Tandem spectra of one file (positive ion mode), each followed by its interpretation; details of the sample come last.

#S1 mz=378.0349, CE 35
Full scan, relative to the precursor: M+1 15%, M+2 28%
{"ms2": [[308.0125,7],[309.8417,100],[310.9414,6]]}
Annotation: Reads as inorganic or metal-containing ion. A better scan would help confirm this. RT = 739 s

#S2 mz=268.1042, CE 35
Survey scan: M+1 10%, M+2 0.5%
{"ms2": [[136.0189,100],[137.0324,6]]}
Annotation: Ion formula probably C10H14N5O4+. A better scan would help confirm this. RT = 743 s

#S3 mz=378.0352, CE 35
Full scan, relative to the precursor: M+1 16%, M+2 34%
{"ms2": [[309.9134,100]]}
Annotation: Reads as inorganic or metal-containing ion. A better scan would help confirm this. RT = 746 s

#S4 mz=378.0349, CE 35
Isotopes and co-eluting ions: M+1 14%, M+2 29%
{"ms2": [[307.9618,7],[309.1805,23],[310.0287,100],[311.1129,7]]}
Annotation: Reads as inorganic or metal-containing ion. A better scan would help confirm this. RT = 779 s

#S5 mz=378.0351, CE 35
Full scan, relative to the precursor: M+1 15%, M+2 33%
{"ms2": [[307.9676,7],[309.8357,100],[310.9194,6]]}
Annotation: Reads as inorganic or metal-containing ion. A better scan would help confirm this. RT = 790 s

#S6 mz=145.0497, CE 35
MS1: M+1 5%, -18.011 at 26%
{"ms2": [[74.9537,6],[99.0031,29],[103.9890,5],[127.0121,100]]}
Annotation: Ion formula probably C6H9O4+. A better scan would help confirm this. Some main peaks are unassigned, so the spectrum may be mixed. RT = 810 s

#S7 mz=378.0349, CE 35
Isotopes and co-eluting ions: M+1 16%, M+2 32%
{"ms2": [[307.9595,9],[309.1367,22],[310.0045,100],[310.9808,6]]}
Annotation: Reads as inorganic or metal-containing ion. A better scan would help confirm this. RT = 819 s

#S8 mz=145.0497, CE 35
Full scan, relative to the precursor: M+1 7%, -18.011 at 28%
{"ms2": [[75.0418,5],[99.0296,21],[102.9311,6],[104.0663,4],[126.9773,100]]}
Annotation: Ion formula probably C6H9O4+. A better scan would help confirm this. Some main peaks are unassigned, so the spectrum may be mixed. RT = 842 s

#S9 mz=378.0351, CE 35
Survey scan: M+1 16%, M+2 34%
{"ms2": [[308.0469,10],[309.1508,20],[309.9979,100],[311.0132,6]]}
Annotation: Reads as inorganic or metal-containing ion. A better scan would help confirm this. RT = 843 s

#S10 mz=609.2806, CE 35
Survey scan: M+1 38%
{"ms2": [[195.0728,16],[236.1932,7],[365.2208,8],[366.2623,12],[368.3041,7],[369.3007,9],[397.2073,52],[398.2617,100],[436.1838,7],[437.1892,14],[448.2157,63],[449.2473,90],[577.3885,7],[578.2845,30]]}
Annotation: Ion formula probably C33H41N2O9+. A better scan would help confirm this. RT = 844 s.
Peak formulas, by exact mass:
365.2208 C23H29N2O2+
437.1892 C21H29N2O8+ loss of C12H12O

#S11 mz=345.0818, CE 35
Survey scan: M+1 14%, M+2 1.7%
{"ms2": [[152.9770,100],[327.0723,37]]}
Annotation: Ion formula probably C14H17O10+. A better scan would help confirm this. Some main peaks are unassigned, so the spectrum may be mixed. RT = 853 s

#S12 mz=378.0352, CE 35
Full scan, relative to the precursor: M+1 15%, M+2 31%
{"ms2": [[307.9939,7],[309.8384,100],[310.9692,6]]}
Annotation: Reads as inorganic or metal-containing ion. A better scan would help confirm this. RT = 857 s

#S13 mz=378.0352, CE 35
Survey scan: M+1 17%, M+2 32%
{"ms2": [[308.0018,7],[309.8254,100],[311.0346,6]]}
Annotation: Reads as inorganic or metal-containing ion. A better scan would help confirm this. RT = 864 s

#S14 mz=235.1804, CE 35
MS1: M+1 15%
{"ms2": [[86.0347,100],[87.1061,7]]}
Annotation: Ion formula probably C14H23N2O+. Some main peaks are unassigned, so the spectrum may be mixed. RT = 867 s

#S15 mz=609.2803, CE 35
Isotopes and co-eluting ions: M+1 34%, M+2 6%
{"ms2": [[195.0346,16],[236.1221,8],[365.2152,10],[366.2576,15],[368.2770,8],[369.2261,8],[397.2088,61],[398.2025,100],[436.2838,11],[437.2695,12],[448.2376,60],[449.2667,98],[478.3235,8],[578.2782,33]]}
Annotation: [M+H]+ of C33H40N2O9; best candidate, uncertain: Reserpine, COC(=O)C1C2CC3c4[nH]c5cc(OC)ccc5c4CCN3CC2CC(OC(=O)c2cc(OC)c(OC)c(OC)c2)C1OC. A better scan would help confirm this. RT = 867 s.
Peak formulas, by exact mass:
365.2152 C17H33O8+
436.2838 C28H38NO3+ loss of C5H3NO6
437.2695 C28H37O4+ loss of C5H4N2O5
Ranked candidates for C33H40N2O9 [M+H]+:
52% Reserpine, COC(=O)C1C2CC3c4[nH]c5cc(OC)ccc5c4CCN3CC2CC(OC(=O)c2cc(OC)c(OC)c(OC)c2)C1OC
13% Methoserpidine, COC(=O)C1C2CC3c4[nH]c5ccc(OC)cc5c4CCN3CC2CC(OC(=O)c2cc(OC)c(OC)c(OC)c2)C1OC
35% other

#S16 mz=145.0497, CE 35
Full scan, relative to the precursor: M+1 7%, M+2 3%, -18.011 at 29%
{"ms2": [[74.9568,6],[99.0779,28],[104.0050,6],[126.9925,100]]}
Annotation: Ion formula probably C6H9O4+. A better scan would help confirm this. Some main peaks are unassigned, so the spectrum may be mixed. RT = 869 s

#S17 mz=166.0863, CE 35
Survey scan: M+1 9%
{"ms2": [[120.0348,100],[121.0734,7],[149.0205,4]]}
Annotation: Ion formula probably C9H12NO2+. A better scan would help confirm this. Some main peaks are unassigned, so the spectrum may be mixed. RT = 879 s

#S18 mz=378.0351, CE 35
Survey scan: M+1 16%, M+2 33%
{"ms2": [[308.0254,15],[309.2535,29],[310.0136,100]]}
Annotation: Reads as inorganic or metal-containing ion. A better scan would help confirm this. RT = 891 s

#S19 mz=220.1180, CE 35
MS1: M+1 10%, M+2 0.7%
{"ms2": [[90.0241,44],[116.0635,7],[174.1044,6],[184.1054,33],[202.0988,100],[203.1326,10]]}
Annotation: Ion formula C9H18NO5+; adduct and structure open. A better scan would help confirm this. Some main peaks are unassigned, so the spectrum may be mixed. RT = 904 s

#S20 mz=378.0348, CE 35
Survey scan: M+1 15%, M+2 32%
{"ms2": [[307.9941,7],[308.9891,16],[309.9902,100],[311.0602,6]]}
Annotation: Reads as inorganic or metal-containing ion. A better scan would help confirm this. RT = 922 s

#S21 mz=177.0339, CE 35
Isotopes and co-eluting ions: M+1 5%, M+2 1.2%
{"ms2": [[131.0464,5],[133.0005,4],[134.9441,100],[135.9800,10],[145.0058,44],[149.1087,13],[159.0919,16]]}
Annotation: Reads as inorganic or metal-containing ion. A better scan would help confirm this. RT = 925 s

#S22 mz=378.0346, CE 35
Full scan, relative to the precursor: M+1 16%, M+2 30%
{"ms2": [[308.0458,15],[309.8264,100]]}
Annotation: Reads as inorganic or metal-containing ion. A better scan would help confirm this. RT = 945 s

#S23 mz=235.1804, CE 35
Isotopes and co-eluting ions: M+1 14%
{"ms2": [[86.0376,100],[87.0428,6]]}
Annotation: Ion formula probably C14H23N2O+. Some main peaks are unassigned, so the spectrum may be mixed. RT = 951 s

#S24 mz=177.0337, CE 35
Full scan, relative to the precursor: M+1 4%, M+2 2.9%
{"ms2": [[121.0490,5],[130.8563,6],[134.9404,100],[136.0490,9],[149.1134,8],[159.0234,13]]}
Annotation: Reads as inorganic or metal-containing ion. A better scan would help confirm this. RT = 961 s

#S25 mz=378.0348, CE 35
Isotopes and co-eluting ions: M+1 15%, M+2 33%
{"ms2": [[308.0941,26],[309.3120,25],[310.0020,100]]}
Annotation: Reads as inorganic or metal-containing ion. A better scan would help confirm this. RT = 962 s

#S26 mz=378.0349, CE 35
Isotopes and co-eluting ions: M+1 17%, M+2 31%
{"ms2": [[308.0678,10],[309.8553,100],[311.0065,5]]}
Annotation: Reads as inorganic or metal-containing ion. A better scan would help confirm this. RT = 967 s

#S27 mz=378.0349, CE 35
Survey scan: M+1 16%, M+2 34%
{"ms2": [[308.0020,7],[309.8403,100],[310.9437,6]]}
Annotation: Reads as inorganic or metal-containing ion. A better scan would help confirm this. RT = 1000 s

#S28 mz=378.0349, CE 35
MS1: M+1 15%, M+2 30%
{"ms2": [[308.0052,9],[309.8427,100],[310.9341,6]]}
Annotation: Reads as inorganic or metal-containing ion. A better scan would help confirm this. RT = 1002 s

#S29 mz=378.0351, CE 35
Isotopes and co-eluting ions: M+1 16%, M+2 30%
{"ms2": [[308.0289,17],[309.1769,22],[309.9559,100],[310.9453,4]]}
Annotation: Reads as inorganic or metal-containing ion. A better scan would help confirm this. RT = 1011 s

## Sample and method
Listed for the study as a whole: Jatropha curcas, blank sample
Instrument: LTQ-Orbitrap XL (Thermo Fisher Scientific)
Sample: organism: Jatropha curcas; dev stage: stage 4; isolate: KDRI2022_SE15_JC0004
Dataset: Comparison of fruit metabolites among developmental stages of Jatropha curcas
